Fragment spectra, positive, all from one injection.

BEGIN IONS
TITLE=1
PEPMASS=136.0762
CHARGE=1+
53.0130 7
53.0484 7
55.9349 34
81.0701 27 C6H9+ (loss of C2HNO)
82.0653 11 C5H8N+ (loss of C3H2O)
88.0766 8
88.9685 8
91.0542 88 C7H7+ (loss of CH3NO)
93.0702 10 C7H9+ (loss of HNCO)
94.0289 9 C5H4NO+ (loss of C3H6)
94.0653 11 C6H8N+ (loss of C2H2O)
95.0604 100
95.0856 17
96.0444 52 C5H6NO+ (loss of C3H4)
109.0649 10 C7H9O+ (loss of HCN)
109.0763 15
110.0602 26 C6H8NO+ (loss of C2H2)
114.9720 11
119.0494 29 C8H7O+ (loss of NH3)
128.9510 46
136.0761 86 C8H10NO+ precursor
END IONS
Composition C8H10NO+; not identified further. Possibly formed in the source. Confidence 1.00. RT 127 s.

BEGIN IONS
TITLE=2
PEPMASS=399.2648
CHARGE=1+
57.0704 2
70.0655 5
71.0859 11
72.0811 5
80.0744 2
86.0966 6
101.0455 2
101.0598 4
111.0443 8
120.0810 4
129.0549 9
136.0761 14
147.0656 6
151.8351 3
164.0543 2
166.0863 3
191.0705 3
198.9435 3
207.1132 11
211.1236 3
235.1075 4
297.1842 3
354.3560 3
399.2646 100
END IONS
Candidate ion formulas, none certain: C24H35N2O3+ (80% of fragment height). The first would be C24H34N2O3 as [M+H]+. Under C24H35N2O3+: peaks explained: 297.1842 C20H25O2+, 235.1075 C12H15N2O3+, 211.1236 C14H15N2+, 207.1132 C11H15N2O2+, 191.0705 C11H11O3+, 166.0863 C9H12NO2+, 136.0761 C8H10NO+, 129.0549 C6H9O3+, 120.0810 C8H10N+, 111.0443 C6H7O2+, 101.0598 C5H9O2+, 86.0966 C5H12N+, 72.0811 C4H10N+, 71.0859 C5H11+, 70.0655 C4H8N+, 57.0704 C4H9+. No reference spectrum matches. RT 156 s.

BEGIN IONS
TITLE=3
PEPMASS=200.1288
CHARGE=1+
55.0548 6 C4H7+
55.9350 7
72.0448 5 C3H6NO+
74.0968 6 C4H12N+
83.0858 100 C6H11+
84.0890 4
86.0966 4
88.9686 4
90.0551 44 C3H8NO2+
107.9506 4
111.0807 12 C7H11O+ (loss of C3H7NO2)
114.9718 4
115.9797 5
128.1437 10 C8H18N+ (loss of C2O3)
128.9511 26
131.9747 17
132.9700 5
135.9458 8
146.9618 12
149.9852 6
158.9616 12
159.9697 7
172.0762 10
176.9723 3
177.9801 5
182.1182 17 C10H16NO2+ (loss of H2O)
183.1218 3
200.1290 11 C10H18NO3+ precursor
END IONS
Best ion formula, uncertain: C10H18NO3+. Confidence 0.54. RT 159 s.
Chance of each structure for C10H17NO3 [M+H]+: 3-(cyclohexanecarbonylamino)propanoic acid, O=C(O)CCNC(=O)C1CCCCC1 (10%); 2-(cyclohexanecarbonylamino)propanoic acid, CC(NC(=O)C1CCCCC1)C(=O)O (3%); something else (87%)

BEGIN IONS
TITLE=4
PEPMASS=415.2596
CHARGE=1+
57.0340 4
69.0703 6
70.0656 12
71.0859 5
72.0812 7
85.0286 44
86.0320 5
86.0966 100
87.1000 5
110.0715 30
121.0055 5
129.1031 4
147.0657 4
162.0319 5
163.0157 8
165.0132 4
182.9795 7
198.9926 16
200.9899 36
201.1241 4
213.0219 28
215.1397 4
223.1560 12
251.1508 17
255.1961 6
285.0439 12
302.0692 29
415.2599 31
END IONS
Low-mass fragments fit 110.0715 C5H8N3+, 86.0966 C5H12N+, 85.0286 C4H5O2+, 72.0812 C4H10N+, 70.0656 C4H8N+, 69.0703 C5H9+. Often a marker: 110.0715 (histidine immonium), 86.0966 (leucine or isoleucine immonium); isomers are possible. No formula scored well. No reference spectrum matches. RT 142 s.

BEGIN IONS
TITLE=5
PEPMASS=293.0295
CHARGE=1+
70.0655 6
84.0809 8
86.0966 8
90.9665 4
90.9767 7
91.8903 12
136.0764 4
143.0723 3
153.0890 4
189.0554 4
191.0343 17 C10H7O4+
205.0135 5
219.0291 100 C11H7O5+ (loss of C2H2O3)
220.0327 13
247.0236 21 C12H7O6+ (loss of CH2O2)
249.0619 4
293.0295 62 C13H9O8+ precursor
END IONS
Ion C13H9O8+, likely [M+H]+ of C13H8O8; structure open. Confidence 0.84. RT 133 s.
Chance of each structure for C13H8O8 [M+H]+: Brevifolincarboxylic acid, O=C1CC(C(=O)O)c2c1oc(=O)c1cc(O)c(O)c(O)c21 (8%); O=C(O)C1Cc2c(oc(=O)c3cc(O)c(O)c(O)c23)C1=O (5%); something else (87%)

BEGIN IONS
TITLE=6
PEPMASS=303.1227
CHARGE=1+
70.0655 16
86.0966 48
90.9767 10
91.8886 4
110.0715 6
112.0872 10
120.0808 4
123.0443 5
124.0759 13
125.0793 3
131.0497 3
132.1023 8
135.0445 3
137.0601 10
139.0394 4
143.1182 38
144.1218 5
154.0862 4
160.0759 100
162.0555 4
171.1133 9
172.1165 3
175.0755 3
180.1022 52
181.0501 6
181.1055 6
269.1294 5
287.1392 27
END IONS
Low-mass fragments fit 171.1133 C8H15N2O2+, 143.1182 C7H15N2O+, 132.1023 C6H14NO2+, 124.0759 C7H10NO+, 123.0443 C7H7O2+, 112.0872 C5H10N3+, 110.0715 C5H8N3+, 86.0966 C5H12N+, 70.0655 C4H8N+. Often a marker: 86.0966 (leucine or isoleucine immonium), 70.0655 (proline immonium); isomers are possible. No formula scored well. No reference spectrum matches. RT 155 s.

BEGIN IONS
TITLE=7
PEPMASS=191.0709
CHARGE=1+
81.0335 2 C5H5O+
91.0543 2 C7H7+
100.0245 3
103.0543 2 C8H7+ (loss of C3H4O3)
105.0701 5 C8H9+ (loss of C3H2O3)
105.9630 2
110.0090 2
118.0412 2
119.0495 20 C8H7O+ (loss of C3H4O2)
120.0571 2
128.0196 28
129.0201 2
132.0573 4
133.0285 2
133.0652 5 C9H9O+ (loss of C2H2O2)
135.0808 3 C9H11O+ (loss of C2O2)
137.1330 2
139.9828 2
146.0302 3
147.0448 3 C9H7O2+ (loss of C2H4O)
148.0523 11 C9H8O2+•
160.0522 5 C10H8O2+•
161.0596 2 C10H9O2+ (loss of CH2O)
163.0755 47 C10H11O2+ (loss of CO)
164.0790 5
167.9774 2
176.0474 5 C10H8O3+•
191.0707 100 C11H11O3+ precursor
END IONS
Tentatively 3,4-Dimethoxycinnamic acid, COc1ccc(C=CC(=O)O)cc1OC or a related isomer (C11H12O4, [M+H-H2O]+). Confidence 0.58. RT 173 s.
Chance of each structure for C11H12O4 [M+H-H2O]+: 3,4-Dimethoxycinnamic acid, COc1ccc(C=CC(=O)O)cc1OC (35%); something else (65%)

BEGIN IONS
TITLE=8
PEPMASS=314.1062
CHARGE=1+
56.0500 19 C3H6N+
61.0111 5 C2H5S+
86.0965 13 C5H12N+
91.8894 4
98.0602 4
102.0552 3
104.0529 74 C4H10NS+
105.0564 5
123.0443 70 C7H7O2+ (*Cc1ccc(O)c(O)c1)
124.0478 2
133.0321 41 C5H9O2S+ (*C(CCSC)C(=O)O)
137.0603 3
150.0586 100 C5H12NO2S+ (*NC(CCSC)C(=O)O)
151.0620 3
157.1337 11
161.0602 3
165.0547 5 C9H9O3+ (*C(=O)CCc1ccc(O)c(O)c1)
185.1289 3
220.0973 8 C12H14NO3+ (loss of C2H6O2S)
266.1025 19 C13H16NO5+ (loss of CH4S)
267.1061 3
314.1052 2 C14H20NO5S+ precursor
END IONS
Likely CSCCC(NC(=O)CCc1ccc(O)c(O)c1)C(=O)O (C14H19NO5S, [M+H]+). Likely class: Carboxylic acids and derivatives. Confidence 0.79. RT 154 s.
Chance of each structure for C14H19NO5S [M+H]+: CSCCC(NC(=O)CCc1ccc(O)c(O)c1)C(=O)O (79%); something else (21%)

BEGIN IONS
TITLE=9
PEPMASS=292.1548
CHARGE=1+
57.0341 5 C3H5O+
63.9849 4
67.8904 4
81.0700 5 C6H9+
83.0684 5
91.0544 5 C7H7+
91.8886 7
105.0701 7 C8H9+
110.8971 5
120.0812 11 C8H10N+
123.0443 5 C7H7O2+
137.0600 13 C8H9O2+
147.0443 10 C9H7O2+
156.9604 6
161.0598 10 C10H9O2+
163.0389 6 C9H7O3+
171.0446 5
173.0598 6 C11H9O2+
189.0550 100 C11H9O3+
190.0584 17
END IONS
Ion C16H22NO4+, likely [M+H]+ of C16H21NO4; structure open. Confidence 0.89. RT 176 s.

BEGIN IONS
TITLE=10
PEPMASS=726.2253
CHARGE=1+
61.0130 6
67.9364 6
113.0355 6
137.0236 12 C7H5O3+
163.0390 43 C9H7O3+
177.1182 6
217.9002 6
236.0276 7
255.0652 30 C15H11O4+
256.0695 7
283.0601 100 C16H11O5+
284.0638 12
297.0773 15 C17H13O5+
301.0705 10 C16H13O6+
325.0710 26 C18H13O6+
343.0823 19 C18H15O7+
377.3695 6
449.4081 7
END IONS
Best ion formula, uncertain: C32H40NO18+. Confidence 0.52. RT 128 s.

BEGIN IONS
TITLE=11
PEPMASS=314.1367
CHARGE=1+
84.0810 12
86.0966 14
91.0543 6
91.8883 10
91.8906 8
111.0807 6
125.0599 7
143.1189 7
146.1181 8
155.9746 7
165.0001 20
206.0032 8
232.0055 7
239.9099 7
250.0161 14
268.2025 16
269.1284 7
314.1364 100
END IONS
Composition C16H21NNaO4+; not identified further. This ion alone may not settle the call. RT 175 s.

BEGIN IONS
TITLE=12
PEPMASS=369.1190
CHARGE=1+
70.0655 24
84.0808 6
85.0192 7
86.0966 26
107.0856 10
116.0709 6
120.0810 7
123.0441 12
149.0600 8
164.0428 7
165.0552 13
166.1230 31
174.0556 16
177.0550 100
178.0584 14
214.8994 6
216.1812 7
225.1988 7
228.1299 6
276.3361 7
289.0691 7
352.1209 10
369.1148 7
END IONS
Low-mass fragments fit 166.1230 C10H16NO+, 123.0441 C7H7O2+, 120.0810 C8H10N+, 116.0709 C5H10NO2+, 107.0856 C8H11+, 86.0966 C5H12N+, 84.0808 C5H10N+, 70.0655 C4H8N+. Often a marker: 86.0966 (leucine or isoleucine immonium), 70.0655 (proline immonium); isomers are possible. No formula scored well. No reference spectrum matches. RT 155 s.

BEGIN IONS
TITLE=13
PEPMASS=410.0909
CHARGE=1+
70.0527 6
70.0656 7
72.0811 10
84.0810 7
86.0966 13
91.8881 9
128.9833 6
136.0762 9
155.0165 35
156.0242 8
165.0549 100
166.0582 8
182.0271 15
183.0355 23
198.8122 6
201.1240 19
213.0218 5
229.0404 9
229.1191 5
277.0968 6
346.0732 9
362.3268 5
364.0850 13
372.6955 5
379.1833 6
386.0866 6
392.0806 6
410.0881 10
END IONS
Precursor loses CH2O2 to 364.0850. Low-mass fragments fit 136.0762 C8H10NO+, 86.0966 C5H12N+, 84.0810 C5H10N+, 72.0811 C4H10N+, 70.0656 C4H8N+. No formula scored well. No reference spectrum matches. RT 128 s.

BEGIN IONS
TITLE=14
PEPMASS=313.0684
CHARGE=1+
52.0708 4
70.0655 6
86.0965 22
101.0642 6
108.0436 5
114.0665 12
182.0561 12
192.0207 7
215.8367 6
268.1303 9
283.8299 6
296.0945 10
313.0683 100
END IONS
Low-mass fragments fit 114.0665 C4H8N3O+, 86.0965 C5H12N+, 70.0655 C4H8N+. Often a marker: 86.0965 (leucine or isoleucine immonium), 70.0655 (proline immonium); isomers are possible. No formula scored well. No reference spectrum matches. RT 147 s.

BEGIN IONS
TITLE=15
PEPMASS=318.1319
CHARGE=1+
67.8943 3
76.0924 4
86.0966 8 C5H12N+
98.1276 3
166.0868 5 C9H12NO2+
175.0758 4 C11H11O2+
182.0270 7
202.0868 8 C12H12NO2+
205.0474 10 C9H10NaO4+
213.1148 4 C14H15NO+•
213.9573 5
239.1043 3 C14H16NaO2+ (loss of CH5NO3)
243.0941 4
318.1310 100 C15H21NNaO5+ precursor
END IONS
Best ion formula, uncertain: C15H21NNaO5+. Confidence 0.56. RT 177 s.

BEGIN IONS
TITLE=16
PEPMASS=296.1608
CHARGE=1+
50.9792 1
56.9002 1
59.9556 1
62.0156 1
68.0111 1
70.0654 1 C4H8N+
72.0810 1 C4H10N+
84.0809 2 C5H10N+
86.0965 2 C5H12N+
87.0026 1
87.0442 1 C4H7O2+
91.8881 1
92.8999 1
120.0809 4 C8H10N+
136.0762 2 C8H10NO+
162.1026 16 C9H12N3+
163.1060 1
182.1290 1 C9H16N3O+
232.9232 1
257.1466 1
282.2541 1
285.9099 1
296.1607 100 C14H22N3O4+ precursor
END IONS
Best ion formula, uncertain: C14H22N3O4+. Confidence 0.66. RT 136 s.

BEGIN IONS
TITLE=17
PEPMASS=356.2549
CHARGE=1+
51.9661 5
64.0315 6
69.0701 5 C5H9+
70.0656 7 C4H8N+
86.0966 99 C5H12N+
87.1003 7
90.9767 14
95.0857 5 C7H11+
98.0965 81 C6H12N+
99.0998 10
100.1122 47 C6H14N+
116.0709 6 C5H10NO2+
127.1234 6 C7H15N2+
133.0266 5
133.1017 9 C10H13+
155.1180 25 C8H15N2O+
179.8579 6
183.1861 66 C11H23N2+
199.1809 43 C11H23N2O+
211.1808 100 C12H23N2O+
212.1844 11
220.9346 15
227.1759 10 C12H23N2O2+
238.7633 5
239.1761 35 C13H23N2O2+
240.1785 6
243.1704 10 C12H23N2O3+
294.0746 6
END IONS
Best ion formula, uncertain: C18H34N3O4+. Confidence 0.70. RT 178 s.

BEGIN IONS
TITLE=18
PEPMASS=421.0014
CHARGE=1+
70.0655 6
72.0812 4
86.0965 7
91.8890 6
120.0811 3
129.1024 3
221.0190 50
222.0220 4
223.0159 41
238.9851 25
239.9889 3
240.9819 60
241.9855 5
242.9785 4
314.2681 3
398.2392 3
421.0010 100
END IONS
Low-mass fragments fit 129.1024 C6H13N2O+, 120.0811 C8H10N+, 86.0965 C5H12N+, 72.0812 C4H10N+, 70.0655 C4H8N+. No formula scored well. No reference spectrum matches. RT 143 s.

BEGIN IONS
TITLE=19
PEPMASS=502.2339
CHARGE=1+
51.0104 5
52.0032 6
70.0655 100 C4H8N+
86.0965 16 C5H12N+
87.0554 19 C3H7N2O+
143.1180 12 C7H15N2O+
143.8405 7
159.0587 17 C6H11N2OS+
165.1671 7
229.1549 78 C11H21N2O3+
230.1584 9
256.0747 13
370.0527 7
476.7997 7
END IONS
Ion C21H36N5O7S+, likely [M+H]+ of C21H35N5O7S; structure open. Likely class: Polypeptides. Confidence 0.89. RT 175 s.

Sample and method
Organism or sample type: Homo sapiens
Mass spectrometer: Q Exactive
Study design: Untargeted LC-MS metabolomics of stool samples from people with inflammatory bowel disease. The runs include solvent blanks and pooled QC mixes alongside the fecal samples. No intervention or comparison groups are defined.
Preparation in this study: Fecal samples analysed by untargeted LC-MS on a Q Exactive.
Material: feces
Clinical group: inflammatory bowel disease
Project: IBD Stool Samples Metabolomics
